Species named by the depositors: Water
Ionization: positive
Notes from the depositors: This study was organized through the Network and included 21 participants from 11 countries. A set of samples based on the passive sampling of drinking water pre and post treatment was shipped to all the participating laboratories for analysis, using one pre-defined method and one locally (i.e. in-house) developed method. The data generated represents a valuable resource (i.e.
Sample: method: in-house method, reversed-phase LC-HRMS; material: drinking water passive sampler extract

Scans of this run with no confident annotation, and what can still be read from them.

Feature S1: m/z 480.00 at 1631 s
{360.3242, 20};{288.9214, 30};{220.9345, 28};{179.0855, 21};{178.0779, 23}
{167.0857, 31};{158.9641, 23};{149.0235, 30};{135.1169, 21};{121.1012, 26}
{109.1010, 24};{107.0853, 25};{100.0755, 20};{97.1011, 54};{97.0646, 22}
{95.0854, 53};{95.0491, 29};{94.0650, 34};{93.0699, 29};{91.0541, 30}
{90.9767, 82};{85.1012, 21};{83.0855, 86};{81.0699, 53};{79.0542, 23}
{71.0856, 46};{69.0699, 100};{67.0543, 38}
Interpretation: Reads as inorganic or metal-containing ion. A better scan would help confirm this.

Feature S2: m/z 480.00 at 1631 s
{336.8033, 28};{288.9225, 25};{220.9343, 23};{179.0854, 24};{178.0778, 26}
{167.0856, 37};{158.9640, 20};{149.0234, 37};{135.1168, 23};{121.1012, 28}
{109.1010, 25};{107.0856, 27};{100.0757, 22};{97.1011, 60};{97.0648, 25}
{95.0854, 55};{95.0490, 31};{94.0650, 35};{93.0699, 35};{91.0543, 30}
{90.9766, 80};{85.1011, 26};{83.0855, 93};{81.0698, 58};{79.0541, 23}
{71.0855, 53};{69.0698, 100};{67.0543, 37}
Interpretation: Reads as inorganic or metal-containing ion. A better scan would help confirm this.

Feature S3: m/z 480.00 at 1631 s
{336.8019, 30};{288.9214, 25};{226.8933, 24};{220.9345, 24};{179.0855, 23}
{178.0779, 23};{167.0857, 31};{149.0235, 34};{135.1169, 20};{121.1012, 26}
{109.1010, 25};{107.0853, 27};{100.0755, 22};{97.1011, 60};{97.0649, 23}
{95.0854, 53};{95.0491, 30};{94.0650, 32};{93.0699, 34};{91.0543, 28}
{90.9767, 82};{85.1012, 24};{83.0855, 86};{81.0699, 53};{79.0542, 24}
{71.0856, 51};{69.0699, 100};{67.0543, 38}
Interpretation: Reads as inorganic or metal-containing ion. A better scan would help confirm this.

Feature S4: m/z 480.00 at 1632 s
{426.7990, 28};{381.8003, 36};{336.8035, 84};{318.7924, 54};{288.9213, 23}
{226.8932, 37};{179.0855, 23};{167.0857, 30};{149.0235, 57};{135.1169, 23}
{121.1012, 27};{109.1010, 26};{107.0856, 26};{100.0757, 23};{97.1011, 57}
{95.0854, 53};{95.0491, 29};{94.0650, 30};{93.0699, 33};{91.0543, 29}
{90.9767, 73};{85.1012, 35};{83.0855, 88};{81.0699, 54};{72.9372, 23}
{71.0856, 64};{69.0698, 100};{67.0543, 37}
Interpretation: Reads as inorganic or metal-containing ion. A better scan would help confirm this.

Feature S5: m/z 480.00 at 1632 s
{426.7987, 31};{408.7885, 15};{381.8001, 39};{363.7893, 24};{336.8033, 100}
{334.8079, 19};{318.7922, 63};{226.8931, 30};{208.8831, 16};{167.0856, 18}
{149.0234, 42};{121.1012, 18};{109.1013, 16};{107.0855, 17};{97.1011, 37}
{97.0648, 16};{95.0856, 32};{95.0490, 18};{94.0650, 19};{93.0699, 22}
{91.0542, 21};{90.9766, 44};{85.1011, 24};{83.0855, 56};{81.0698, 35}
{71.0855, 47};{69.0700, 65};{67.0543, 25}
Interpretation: Reads as inorganic or metal-containing ion.

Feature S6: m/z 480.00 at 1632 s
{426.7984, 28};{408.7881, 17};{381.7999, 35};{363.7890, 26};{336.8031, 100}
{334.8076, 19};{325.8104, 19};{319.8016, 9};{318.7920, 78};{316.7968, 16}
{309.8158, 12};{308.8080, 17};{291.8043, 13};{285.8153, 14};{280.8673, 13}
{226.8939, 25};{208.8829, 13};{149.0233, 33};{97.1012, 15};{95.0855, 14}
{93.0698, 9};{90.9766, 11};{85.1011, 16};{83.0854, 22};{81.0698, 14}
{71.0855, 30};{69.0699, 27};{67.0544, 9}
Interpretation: Reads as inorganic or metal-containing ion.

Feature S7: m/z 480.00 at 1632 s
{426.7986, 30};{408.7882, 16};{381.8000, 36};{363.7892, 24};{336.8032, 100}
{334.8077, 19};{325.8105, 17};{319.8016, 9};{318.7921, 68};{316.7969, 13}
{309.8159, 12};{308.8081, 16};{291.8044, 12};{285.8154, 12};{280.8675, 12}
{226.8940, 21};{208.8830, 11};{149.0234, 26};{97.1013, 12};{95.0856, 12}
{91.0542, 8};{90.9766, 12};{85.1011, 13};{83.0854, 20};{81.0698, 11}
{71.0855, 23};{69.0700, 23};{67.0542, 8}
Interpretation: Reads as inorganic or metal-containing ion.

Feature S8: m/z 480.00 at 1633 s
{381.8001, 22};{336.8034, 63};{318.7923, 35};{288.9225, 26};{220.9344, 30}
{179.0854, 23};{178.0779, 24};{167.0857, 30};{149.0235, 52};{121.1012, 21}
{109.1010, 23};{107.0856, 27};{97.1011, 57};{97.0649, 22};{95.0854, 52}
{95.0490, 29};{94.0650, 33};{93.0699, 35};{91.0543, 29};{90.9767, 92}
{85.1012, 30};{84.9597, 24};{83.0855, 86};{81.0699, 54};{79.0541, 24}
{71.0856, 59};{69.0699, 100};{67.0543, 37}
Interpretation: Reads as inorganic or metal-containing ion. A better scan would help confirm this.

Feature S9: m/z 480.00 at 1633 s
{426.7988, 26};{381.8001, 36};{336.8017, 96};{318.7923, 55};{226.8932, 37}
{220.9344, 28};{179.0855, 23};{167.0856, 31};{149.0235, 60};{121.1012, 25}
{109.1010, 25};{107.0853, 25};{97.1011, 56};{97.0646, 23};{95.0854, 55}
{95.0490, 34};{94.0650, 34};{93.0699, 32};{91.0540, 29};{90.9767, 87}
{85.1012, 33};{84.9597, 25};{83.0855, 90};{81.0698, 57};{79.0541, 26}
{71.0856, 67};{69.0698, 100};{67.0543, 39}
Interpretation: Reads as inorganic or metal-containing ion. A better scan would help confirm this.

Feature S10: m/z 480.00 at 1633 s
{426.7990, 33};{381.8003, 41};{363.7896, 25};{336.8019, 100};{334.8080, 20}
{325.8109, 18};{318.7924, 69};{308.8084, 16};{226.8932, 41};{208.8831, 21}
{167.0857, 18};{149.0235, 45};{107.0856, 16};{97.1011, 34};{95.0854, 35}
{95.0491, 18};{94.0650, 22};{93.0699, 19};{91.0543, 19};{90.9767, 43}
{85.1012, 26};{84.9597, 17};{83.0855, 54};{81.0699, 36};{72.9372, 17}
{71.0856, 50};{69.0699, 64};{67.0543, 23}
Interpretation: Reads as inorganic or metal-containing ion. A better scan would help confirm this.

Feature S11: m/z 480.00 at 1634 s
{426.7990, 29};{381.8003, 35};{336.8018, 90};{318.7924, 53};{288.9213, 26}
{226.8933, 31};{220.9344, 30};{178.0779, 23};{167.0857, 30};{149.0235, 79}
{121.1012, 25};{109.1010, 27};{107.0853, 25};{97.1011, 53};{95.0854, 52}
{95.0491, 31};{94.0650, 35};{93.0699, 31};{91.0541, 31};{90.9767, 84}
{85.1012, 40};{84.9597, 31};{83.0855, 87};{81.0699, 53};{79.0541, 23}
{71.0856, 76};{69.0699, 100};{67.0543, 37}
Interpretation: Reads as inorganic or metal-containing ion. A better scan would help confirm this.

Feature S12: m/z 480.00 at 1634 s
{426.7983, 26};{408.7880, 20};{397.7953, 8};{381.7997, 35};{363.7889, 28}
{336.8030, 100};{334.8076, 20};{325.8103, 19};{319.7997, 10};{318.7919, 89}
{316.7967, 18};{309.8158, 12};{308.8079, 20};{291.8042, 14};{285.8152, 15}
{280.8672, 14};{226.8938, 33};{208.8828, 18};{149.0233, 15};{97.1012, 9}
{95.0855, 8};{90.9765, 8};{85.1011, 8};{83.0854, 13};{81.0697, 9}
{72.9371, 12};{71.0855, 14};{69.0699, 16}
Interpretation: Reads as inorganic or metal-containing ion.

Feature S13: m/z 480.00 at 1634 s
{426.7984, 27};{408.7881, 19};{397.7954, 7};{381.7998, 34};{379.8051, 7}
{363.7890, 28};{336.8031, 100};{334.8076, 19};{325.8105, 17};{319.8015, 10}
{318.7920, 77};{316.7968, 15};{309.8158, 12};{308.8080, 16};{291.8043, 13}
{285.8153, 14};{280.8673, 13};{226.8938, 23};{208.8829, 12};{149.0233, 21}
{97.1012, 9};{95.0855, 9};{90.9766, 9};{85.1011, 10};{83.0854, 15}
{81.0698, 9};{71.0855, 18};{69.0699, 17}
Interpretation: Reads as inorganic or metal-containing ion.

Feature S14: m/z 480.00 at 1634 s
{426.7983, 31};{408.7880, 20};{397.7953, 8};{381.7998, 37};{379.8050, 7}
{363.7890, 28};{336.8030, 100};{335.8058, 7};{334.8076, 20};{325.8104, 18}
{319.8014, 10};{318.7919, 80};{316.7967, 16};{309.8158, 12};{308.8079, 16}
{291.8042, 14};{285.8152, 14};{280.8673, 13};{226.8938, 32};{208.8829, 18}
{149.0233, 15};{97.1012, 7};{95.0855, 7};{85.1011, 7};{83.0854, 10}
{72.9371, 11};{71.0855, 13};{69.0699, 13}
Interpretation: Reads as inorganic or metal-containing ion.

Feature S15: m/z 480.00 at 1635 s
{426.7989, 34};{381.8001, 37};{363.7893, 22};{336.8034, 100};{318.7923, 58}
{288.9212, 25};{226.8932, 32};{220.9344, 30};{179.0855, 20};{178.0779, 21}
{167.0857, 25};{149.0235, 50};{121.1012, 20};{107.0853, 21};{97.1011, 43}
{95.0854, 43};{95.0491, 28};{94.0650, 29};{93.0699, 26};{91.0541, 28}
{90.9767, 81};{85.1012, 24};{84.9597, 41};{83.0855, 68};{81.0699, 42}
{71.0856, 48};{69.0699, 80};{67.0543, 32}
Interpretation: Reads as inorganic or metal-containing ion. A better scan would help confirm this.
